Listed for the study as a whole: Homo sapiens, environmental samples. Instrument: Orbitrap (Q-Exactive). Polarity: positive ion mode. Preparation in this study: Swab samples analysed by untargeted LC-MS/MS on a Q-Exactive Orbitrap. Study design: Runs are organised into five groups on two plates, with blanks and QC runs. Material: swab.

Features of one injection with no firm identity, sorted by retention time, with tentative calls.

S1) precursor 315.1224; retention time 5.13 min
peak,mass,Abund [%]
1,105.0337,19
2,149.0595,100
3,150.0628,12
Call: Likely Diethylene glycol dibenzoate, O=C(OCCOCCOC(=O)c1ccccc1)c1ccccc1 or a close isomer (C18H18O5, [M+H]+). Confidence 0.89.
Structure candidates for C18H18O5 [M+H]+, most likely first: 0.42 Diethylene glycol dibenzoate, O=C(OCCOCCOC(=O)c1ccccc1)c1ccccc1; 0.58 other
Annotated peaks: 105.0337 C7H5O+; 149.0595 C9H9O2+

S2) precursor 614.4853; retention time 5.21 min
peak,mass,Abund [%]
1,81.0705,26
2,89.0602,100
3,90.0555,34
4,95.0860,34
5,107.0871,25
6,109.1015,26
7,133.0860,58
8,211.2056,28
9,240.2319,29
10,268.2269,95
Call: Ion formula probably C31H68NO10+. A better scan would help confirm this. Confidence 0.78.
Annotated peaks: 81.0705 C6H9+; 89.0602 C4H9O2+; 95.0860 C7H11+; 109.1015 C8H13+; 133.0860 C6H13O3+; 211.2056 C14H27O+; 240.2319 C15H30NO+; 268.2269 C16H30NO2+

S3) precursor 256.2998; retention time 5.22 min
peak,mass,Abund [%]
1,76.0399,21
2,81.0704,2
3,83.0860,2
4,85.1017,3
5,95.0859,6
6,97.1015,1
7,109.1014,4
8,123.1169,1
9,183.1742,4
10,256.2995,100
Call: Ion formula C17H38N+; adduct and structure open.
